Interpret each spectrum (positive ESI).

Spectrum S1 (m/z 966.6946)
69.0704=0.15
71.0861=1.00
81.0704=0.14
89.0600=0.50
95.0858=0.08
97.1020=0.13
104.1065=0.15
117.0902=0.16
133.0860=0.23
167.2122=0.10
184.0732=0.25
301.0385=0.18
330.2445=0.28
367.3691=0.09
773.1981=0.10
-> Ion formula probably C47H100NO18+. A better scan would help confirm this. Estimated probability 0.70.
Peaks:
  69.0704 = C5H9+
  71.0861 = C5H11+
  81.0704 = C6H9+
  89.0600 = C4H9O2+
  95.0858 = C7H11+
  97.1020 = C7H13+
  117.0902 = C6H13O2+
  133.0860 = C6H13O3+
  184.0732 = C9H12O4+•
  330.2445 = C21H32NO2+

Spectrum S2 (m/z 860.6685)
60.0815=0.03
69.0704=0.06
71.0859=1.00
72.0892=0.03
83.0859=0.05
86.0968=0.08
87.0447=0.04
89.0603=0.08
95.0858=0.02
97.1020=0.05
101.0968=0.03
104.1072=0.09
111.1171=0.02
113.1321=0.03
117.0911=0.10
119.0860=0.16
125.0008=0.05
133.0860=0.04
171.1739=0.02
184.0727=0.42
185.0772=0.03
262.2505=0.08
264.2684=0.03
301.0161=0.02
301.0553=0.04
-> Small ions: 119.0860 C9H11+, 117.0911 C6H13O2+, 104.1072 C5H14NO+, 97.1020 C7H13+, 89.0603 C4H9O2+, 86.0968 C5H12N+, 83.0859 C6H11+, 71.0859 C5H11+, 69.0704 C5H9+.

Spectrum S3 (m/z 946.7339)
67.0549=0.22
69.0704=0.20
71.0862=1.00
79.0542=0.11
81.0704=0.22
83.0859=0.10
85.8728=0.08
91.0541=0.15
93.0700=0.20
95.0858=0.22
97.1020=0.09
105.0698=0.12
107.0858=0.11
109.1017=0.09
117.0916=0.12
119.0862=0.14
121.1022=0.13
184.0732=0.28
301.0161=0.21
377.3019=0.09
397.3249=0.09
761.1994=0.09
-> Small ions: 119.0862 C9H11+, 117.0916 C6H13O2+, 109.1017 C8H13+, 107.0858 C8H11+, 105.0698 C8H9+, 97.1020 C7H13+, 95.0858 C7H11+, 93.0700 C7H9+, 91.0541 C7H7+, 83.0859 C6H11+, 81.0704 C6H9+, 79.0542 C6H7+, 71.0862 C5H11+, 69.0704 C5H9+, 67.0549 C5H7+.

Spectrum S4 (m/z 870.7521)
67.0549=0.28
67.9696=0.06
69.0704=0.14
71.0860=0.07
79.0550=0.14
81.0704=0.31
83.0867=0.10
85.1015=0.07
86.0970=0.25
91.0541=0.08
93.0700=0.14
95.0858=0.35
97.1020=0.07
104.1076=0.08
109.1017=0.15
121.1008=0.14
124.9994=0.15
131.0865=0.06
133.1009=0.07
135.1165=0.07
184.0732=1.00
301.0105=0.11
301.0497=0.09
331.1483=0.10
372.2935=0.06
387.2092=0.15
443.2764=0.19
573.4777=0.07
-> Small ions: 135.1165 C10H15+, 133.1009 C10H13+, 121.1008 C9H13+, 109.1017 C8H13+, 104.1076 C5H14NO+, 97.1020 C7H13+, 95.0858 C7H11+, 93.0700 C7H9+, 91.0541 C7H7+, 86.0970 C5H12N+, 85.1015 C6H13+, 81.0704 C6H9+, 79.0550 C6H7+, 71.0860 C5H11+, 69.0704 C5H9+, 67.0549 C5H7+.

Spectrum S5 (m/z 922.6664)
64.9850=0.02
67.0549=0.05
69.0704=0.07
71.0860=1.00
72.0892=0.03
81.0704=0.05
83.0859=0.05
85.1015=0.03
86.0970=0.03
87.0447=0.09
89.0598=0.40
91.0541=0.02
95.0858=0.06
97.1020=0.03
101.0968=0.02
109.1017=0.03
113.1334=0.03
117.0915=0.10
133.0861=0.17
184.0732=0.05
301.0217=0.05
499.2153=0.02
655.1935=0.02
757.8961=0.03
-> Small ions: 133.0861 C6H13O3+, 117.0915 C6H13O2+, 95.0858 C7H11+, 89.0598 C4H9O2+, 87.0447 C4H7O2+, 83.0859 C6H11+, 81.0704 C6H9+, 71.0860 C5H11+, 69.0704 C5H9+.

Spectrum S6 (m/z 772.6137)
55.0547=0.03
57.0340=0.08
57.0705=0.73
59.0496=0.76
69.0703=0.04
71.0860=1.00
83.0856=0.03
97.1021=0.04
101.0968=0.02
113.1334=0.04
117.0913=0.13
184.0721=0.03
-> C40H86NO12+; most likely C40H82O12 as [M+NH4]+. No structure assigned. Estimated probability 0.82.
Peaks:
  57.0340 = C3H5O+
  57.0705 = C4H9+
  59.0496 = C3H7O+
  69.0703 = C5H9+
  71.0860 = C5H11+
  113.1334 = C8H17+
  117.0913 = C6H13O2+

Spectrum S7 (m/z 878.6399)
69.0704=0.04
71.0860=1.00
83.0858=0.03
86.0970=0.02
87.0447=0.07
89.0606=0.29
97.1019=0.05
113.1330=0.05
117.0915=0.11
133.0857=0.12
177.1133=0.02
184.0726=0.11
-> Small ions: 117.0915 C6H13O2+, 87.0447 C4H7O2+, 71.0860 C5H11+.

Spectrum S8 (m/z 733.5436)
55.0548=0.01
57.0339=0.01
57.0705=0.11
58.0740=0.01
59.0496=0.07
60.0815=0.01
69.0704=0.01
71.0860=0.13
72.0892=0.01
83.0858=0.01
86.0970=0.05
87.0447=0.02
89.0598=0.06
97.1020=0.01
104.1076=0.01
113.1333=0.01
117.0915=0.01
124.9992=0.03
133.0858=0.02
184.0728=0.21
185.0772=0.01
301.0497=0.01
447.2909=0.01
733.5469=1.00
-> Small ions: 117.0915 C6H13O2+, 89.0598 C4H9O2+, 87.0447 C4H7O2+, 86.0970 C5H12N+, 71.0860 C5H11+, 59.0496 C3H7O+, 57.0705 C4H9+.

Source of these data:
Species named by the depositors: Rattus norvegicus
Acquired on: Thermo Q Exactive HF-X Orbitrap
Preparation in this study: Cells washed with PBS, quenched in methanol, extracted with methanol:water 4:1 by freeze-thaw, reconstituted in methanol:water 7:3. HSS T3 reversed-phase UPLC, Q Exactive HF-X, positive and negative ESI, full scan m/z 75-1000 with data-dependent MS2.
This injection: method: positive ion mode, reversed phase HSS T3; chromatography: Reversed phase; ACQUITY UPLC HSS T3 (100 x 2.1mm,1.8um); material: Rat H9C2 cell line
Data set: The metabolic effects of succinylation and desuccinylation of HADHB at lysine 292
